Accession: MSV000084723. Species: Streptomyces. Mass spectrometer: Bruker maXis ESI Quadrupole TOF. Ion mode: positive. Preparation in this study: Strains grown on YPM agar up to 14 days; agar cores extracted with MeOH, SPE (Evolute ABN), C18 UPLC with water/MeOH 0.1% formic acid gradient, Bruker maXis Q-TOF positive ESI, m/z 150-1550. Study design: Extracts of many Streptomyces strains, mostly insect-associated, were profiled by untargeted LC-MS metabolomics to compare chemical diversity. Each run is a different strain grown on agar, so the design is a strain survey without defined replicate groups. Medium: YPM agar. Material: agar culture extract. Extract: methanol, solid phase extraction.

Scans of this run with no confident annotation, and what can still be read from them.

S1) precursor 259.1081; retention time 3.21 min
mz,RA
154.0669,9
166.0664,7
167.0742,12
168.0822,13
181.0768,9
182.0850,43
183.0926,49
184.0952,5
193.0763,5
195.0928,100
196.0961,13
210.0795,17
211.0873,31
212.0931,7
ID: Likely calcium adduct ion: CaC10H21NO4+. Estimated probability 0.84.

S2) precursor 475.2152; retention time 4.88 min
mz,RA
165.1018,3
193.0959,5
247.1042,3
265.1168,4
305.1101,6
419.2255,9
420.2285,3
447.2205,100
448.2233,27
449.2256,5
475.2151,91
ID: Precursor loses CO to 447.2205. Tentative formulas, best first: C23H31N4O7+ 0.10.

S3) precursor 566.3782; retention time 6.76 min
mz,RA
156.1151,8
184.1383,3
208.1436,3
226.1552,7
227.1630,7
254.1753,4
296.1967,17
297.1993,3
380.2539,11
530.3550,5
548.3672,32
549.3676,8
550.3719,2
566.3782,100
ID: Precursor loses H2O to 548.3672. Tentative formulas, best first: C30H52N3O7+ 0.60. Top candidate: [M+H]+ of C30H51N3O7. Assuming C30H52N3O7+: fragment formulas: 548.3672 C30H50N3O6+, 530.3550 C30H48N3O5+, 380.2539 C20H34N3O4+, 296.1967 C15H26N3O3+, 254.1753 C14H24NO3+, 227.1630 C13H23O3+, 226.1552 C11H20N3O2+, 208.1436 C11H18N3O+.

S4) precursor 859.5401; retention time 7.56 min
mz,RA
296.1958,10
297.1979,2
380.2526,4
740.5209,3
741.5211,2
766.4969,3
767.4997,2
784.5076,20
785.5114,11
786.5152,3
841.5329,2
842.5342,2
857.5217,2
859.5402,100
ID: Precursor loses H2O to 841.5329, C2H5NO2 to 784.5076.

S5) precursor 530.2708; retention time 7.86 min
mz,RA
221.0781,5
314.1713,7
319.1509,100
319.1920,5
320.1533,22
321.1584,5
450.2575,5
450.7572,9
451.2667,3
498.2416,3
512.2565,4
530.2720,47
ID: Tentative formulas, best first: C24H40N3O10+ 0.11.

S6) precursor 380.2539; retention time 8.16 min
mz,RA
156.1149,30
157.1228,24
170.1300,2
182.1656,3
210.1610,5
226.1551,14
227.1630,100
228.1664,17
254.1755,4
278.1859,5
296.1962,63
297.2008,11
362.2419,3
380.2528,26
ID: Tentative formulas, best first: C18H39NO5P+ 0.61; C20H34N3O4+ 0.38. Top candidate: [M+H]+ of C18H38NO5P. Assuming C18H39NO5P+: fragment formulas: 296.1962 C13H31NO4P+, 278.1859 C13H29NO3P+, 226.1551 C9H25NO3P+, 157.1228 C9H17O2+.

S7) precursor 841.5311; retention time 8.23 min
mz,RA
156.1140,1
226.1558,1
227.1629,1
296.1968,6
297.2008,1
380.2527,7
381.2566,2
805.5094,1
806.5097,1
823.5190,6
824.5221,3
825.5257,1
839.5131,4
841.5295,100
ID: [M+H]+ of C46H72N4O10; probably CC(=CCC(O)C=CC(C)C(O)C=CCC(O)C=CCC(O)CC1CCCN1C(=N)N)C(O)C(C)CCC1C(C)=CC2C(O)C(O)CCC2C1(C)C(O)=C1C(=O)CNC1=O or a near isomer. Estimated probability 0.83.
Candidates for C46H72N4O10 [M+H]+, with the chance of each: CC(=CCC(O)C=CC(C)C(O)C=CCC(O)C=CCC(O)CC1CCCN1C(=N)N)C(O)C(C)CCC1C(C)=CC2C(O)C(O)CCC2C1(C)C(O)=C1C(=O)CNC1=O 0.83; not listed 0.17
Assigned peaks: m/z 156.1140 C7H14N3O+; m/z 226.1558 C11H20N3O2+; m/z 227.1629 C13H23O3+; m/z 296.1968 C15H26N3O3+; m/z 805.5094 C46H69N4O8+; m/z 823.5190 C46H71N4O9+; m/z 841.5295 C46H73N4O10+ (precursor)

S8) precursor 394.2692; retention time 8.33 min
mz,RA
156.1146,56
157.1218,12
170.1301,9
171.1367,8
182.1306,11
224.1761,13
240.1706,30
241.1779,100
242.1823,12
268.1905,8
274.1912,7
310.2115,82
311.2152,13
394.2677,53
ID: Tentative formulas, best first: C19H41NO5P+ 0.56; C21H36N3O4+ 0.44. Top candidate: [M+H]+ of C19H40NO5P. Assuming C19H41NO5P+: assigned ions: 310.2115 C14H33NO4P+, 240.1706 C10H27NO3P+, 171.1367 C10H19O2+, 157.1218 C9H17O2+.

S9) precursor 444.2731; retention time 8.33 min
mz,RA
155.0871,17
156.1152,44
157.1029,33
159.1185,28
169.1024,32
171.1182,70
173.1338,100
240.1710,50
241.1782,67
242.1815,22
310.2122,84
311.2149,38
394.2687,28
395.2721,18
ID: Ion formula probably C26H38NO5+. Estimated probability 0.54.
Assigned peaks: m/z 155.0871 C12H11+; m/z 157.1029 C12H13+; m/z 159.1185 C12H15+; m/z 169.1024 C13H13+; m/z 171.1182 C13H15+; m/z 173.1338 C13H17+; m/z 241.1782 C14H25O3+

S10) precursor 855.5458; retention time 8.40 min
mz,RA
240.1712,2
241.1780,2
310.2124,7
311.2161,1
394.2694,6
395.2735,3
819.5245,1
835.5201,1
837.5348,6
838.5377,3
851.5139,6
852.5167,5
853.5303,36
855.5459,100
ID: Ion formula probably C47H75N4O10+.

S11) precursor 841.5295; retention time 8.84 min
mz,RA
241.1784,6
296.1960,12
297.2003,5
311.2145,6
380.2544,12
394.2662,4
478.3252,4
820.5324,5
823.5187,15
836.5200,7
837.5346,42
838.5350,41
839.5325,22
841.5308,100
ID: Likely formula C46H72N4O10 ([M+H]+, ion C46H73N4O10+).

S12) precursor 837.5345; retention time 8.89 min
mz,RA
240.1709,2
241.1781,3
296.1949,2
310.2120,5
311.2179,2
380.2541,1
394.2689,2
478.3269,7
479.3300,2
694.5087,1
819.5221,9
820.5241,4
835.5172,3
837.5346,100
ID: [M+H]+ of C47H72N4O9; a weak lead is CC(=CCC(O)CC1CCCN1C(=N)N)C(O)CC=CC(O)C(C)C=CC(O)CC=C(C)C(O)C(C)C=CC1C(C)=CC2C(O)CCCC2C1(C)C(=O)C1=C(O)CNC1=O or something close to it. Estimated probability 0.68.
Candidates, with the chance of each: CC(=CCC(O)CC1CCCN1C(=N)N)C(O)CC=CC(O)C(C)C=CC(O)CC=C(C)C(O)C(C)C=CC1C(C)=CC2C(O)CCCC2C1(C)C(=O)C1=C(O)CNC1=O as [M+H]+ 0.68; Lydicamycin, CC(=CCC(O)CC1CCCN1C(=N)N)C(O)CC=CC(O)C(C)C=CC(O)CC=C(C)C(O)C(C)CCC1C(C)=CC2C(O)C(O)CCC2C1(C)C(O)=C1C(=O)CNC1=O as [M+H-H2O]+ 0.06; not listed 0.26
Assigned peaks: m/z 240.1709 C12H22N3O2+; m/z 241.1781 C14H25O3+; m/z 310.2120 C16H28N3O3+; m/z 380.2541 C20H34N3O4+; m/z 394.2689 C21H36N3O4+; m/z 478.3269 C26H44N3O5+; m/z 819.5221 C47H71N4O8+; m/z 837.5346 C47H73N4O9+ (precursor)

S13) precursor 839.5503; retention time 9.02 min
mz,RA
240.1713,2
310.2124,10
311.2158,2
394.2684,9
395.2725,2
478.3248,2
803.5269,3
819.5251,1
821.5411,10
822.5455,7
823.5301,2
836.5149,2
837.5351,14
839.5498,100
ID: Likely formula C47H74N4O9 ([M+H]+, ion C47H75N4O9+). Estimated probability 0.85.
Candidates for C47H74N4O9 [M+H]+, with the chance of each: CC(=CCC(O)CC1CCCN1C(=N)N)C(O)CC=CC(O)C(C)C=CC(O)CC=C(C)C(O)C(C)CCC1C(C)=CC2C(O)CCCC2C1(C)C(O)=C1C(=O)CNC1=O 0.48; CC(=CCC(O)CC1CCCN1C(=N)N)C(O)CC=CC(O)C(C)C=CC(O)CC=C(C)C(O)C(C)CCC1C(C)=CC2CC(O)CCC2C1(C)C(O)=C1C(=O)CNC1=O 0.16; not listed 0.36
Assigned peaks: m/z 240.1713 C12H22N3O2+; m/z 310.2124 C16H28N3O3+; m/z 478.3248 C26H44N3O5+; m/z 803.5269 C47H71N4O7+; m/z 821.5411 C47H73N4O8+; m/z 823.5301 C46H71N4O9+; m/z 839.5498 C47H75N4O9+ (precursor)

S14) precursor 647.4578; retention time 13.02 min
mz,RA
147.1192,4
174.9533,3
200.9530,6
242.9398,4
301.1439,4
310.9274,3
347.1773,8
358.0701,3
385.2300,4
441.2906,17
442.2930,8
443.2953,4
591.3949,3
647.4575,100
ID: [M+H]+ of C42H63O3P; a weak lead is Irgafos 168, CC(C)(C)c1ccc(OP(Oc2ccc(C(C)(C)C)cc2C(C)(C)C)Oc2ccc(C(C)(C)C)cc2C(C)(C)C)c(C(C)(C)C)c1 or something close to it.
